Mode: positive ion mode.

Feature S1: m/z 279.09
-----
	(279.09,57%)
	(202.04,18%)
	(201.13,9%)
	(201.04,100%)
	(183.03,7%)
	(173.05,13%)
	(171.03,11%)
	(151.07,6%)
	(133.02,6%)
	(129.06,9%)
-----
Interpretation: Composition C18H16OP+; not identified further. A better scan would help confirm this. Eluted at 635 s. CE 15.

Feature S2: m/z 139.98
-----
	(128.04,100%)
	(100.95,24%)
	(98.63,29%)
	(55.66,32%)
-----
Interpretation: Likely inorganic or metal-containing ion. A better scan would help confirm this. Eluted at 648 s. CE 15.

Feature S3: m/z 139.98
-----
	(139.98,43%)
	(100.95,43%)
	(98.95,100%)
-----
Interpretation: Likely inorganic or metal-containing ion. A better scan would help confirm this. Eluted at 649 s. CE 15.

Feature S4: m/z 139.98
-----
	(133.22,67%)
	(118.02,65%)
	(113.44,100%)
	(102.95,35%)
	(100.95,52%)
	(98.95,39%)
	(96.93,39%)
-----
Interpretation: Likely inorganic or metal-containing ion. A better scan would help confirm this. Eluted at 650 s. CE 15.

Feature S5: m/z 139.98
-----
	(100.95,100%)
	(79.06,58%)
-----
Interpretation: Likely inorganic or metal-containing ion. A better scan would help confirm this. Eluted at 651 s. CE 15.

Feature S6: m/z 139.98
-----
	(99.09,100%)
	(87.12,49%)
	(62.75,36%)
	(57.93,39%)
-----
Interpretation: Likely inorganic or metal-containing ion. A better scan would help confirm this. Eluted at 667 s. CE 15.

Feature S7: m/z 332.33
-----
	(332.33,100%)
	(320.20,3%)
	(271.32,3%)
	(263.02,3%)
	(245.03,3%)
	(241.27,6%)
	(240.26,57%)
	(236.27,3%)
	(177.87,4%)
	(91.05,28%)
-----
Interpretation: Composition C23H42N+; not identified further. A better scan would help confirm this. Eluted at 672 s. CE 15.

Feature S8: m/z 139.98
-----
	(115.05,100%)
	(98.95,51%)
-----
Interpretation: Likely inorganic or metal-containing ion. A better scan would help confirm this. Eluted at 684 s. CE 15.

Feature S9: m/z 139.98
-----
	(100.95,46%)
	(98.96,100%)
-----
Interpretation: Likely inorganic or metal-containing ion. A better scan would help confirm this. Eluted at 685 s. CE 15.

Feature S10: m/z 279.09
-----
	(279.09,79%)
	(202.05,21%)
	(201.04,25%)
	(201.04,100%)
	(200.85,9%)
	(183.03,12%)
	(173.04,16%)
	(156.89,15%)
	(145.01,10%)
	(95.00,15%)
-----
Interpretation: Composition C18H16OP+; not identified further. A better scan would help confirm this. Eluted at 685 s. CE 15.

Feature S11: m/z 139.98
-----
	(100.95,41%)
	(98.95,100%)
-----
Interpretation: Likely inorganic or metal-containing ion. A better scan would help confirm this. Eluted at 697 s. CE 15.

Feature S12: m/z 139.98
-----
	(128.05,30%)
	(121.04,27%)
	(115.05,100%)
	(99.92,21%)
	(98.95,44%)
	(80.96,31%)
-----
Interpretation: Likely inorganic or metal-containing ion. A better scan would help confirm this. Eluted at 698 s. CE 15.

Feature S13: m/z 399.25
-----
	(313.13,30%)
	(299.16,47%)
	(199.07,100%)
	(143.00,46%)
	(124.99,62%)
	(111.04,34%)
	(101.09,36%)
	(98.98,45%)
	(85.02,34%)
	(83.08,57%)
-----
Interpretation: Best ion formula, uncertain: C18H40O7P+. A better scan would help confirm this. Eluted at 720 s. CE 15.

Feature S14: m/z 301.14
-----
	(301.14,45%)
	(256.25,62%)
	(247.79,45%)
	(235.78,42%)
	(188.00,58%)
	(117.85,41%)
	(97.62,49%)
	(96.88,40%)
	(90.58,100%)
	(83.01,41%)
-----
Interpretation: Best ion formula, uncertain: C16H22NaO4+. The call may need more than this one scan. Eluted at 729 s. CE 15.

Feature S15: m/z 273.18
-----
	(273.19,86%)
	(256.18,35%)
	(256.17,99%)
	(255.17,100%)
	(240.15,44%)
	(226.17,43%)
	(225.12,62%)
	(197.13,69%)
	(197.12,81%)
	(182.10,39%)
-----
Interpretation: Best ion formula, uncertain: C18H25O2+. A better scan would help confirm this. Eluted at 735 s. CE 15.

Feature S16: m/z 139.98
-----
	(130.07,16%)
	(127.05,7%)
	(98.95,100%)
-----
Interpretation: Likely inorganic or metal-containing ion. A better scan would help confirm this. Eluted at 736 s. CE 15.

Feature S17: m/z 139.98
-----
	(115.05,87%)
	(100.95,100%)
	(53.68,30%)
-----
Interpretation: Likely inorganic or metal-containing ion. A better scan would help confirm this. Eluted at 737 s. CE 15.

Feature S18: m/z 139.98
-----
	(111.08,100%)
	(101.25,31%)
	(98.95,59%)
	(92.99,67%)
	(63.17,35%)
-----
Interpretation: Likely inorganic or metal-containing ion. A better scan would help confirm this. Eluted at 738 s. CE 15.

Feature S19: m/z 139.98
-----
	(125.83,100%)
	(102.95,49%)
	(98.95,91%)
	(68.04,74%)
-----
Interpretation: Likely inorganic or metal-containing ion. A better scan would help confirm this. Eluted at 739 s. CE 15.

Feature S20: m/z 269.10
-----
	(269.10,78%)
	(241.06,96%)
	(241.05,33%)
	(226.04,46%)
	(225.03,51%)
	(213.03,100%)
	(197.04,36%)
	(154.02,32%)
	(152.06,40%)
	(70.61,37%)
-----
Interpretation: Best ion formula, uncertain: C17H17OS+. A better scan would help confirm this. Eluted at 757 s. CE 15.

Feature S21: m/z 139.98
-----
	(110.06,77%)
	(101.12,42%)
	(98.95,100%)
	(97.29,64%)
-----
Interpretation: Likely inorganic or metal-containing ion. A better scan would help confirm this. Eluted at 761 s. CE 15.

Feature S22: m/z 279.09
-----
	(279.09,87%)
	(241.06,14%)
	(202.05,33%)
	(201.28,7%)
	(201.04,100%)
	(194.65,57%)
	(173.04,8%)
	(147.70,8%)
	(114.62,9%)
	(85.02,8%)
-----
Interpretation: Composition C18H16OP+; not identified further. A better scan would help confirm this. Eluted at 763 s. CE 15.

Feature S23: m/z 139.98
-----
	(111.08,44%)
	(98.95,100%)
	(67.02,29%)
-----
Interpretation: Likely inorganic or metal-containing ion. A better scan would help confirm this. Eluted at 776 s. CE 15.

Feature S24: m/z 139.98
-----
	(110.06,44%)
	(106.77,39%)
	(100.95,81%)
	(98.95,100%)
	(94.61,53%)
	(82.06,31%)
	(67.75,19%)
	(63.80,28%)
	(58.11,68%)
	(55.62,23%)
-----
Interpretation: Likely inorganic or metal-containing ion. A better scan would help confirm this. Eluted at 784 s. CE 15.

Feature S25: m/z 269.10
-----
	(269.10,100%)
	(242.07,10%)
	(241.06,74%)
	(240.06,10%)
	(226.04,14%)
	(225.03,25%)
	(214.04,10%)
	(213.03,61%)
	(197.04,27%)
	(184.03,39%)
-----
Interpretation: Composition C17H17OS+; not identified further. A better scan would help confirm this. Eluted at 795 s. CE 15.

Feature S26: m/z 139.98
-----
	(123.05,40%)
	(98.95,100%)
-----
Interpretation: Likely inorganic or metal-containing ion. A better scan would help confirm this. Eluted at 796 s. CE 15.

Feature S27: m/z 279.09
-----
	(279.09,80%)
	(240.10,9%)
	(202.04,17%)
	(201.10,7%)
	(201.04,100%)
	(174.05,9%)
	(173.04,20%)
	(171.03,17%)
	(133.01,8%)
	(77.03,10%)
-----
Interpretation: Composition C18H16OP+; not identified further. A better scan would help confirm this. Eluted at 802 s. CE 15.

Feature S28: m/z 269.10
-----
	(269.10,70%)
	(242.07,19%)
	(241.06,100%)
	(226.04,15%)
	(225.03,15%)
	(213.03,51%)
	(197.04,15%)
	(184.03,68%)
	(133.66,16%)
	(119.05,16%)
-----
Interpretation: Best ion formula, uncertain: C17H17OS+. A better scan would help confirm this. Eluted at 856 s. CE 15.

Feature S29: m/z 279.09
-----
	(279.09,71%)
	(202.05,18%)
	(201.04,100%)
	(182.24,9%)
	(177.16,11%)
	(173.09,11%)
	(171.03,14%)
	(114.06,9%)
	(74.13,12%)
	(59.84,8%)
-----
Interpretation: Composition C18H16OP+; not identified further. A better scan would help confirm this. Eluted at 865 s. CE 15.

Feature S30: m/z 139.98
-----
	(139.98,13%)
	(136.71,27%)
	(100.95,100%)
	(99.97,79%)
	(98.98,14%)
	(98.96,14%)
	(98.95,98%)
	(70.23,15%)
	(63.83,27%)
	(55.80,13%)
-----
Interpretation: Likely inorganic or metal-containing ion. A better scan would help confirm this. Eluted at 874 s. CE 15.

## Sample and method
MS platform: Waters SYNAPT G2-S
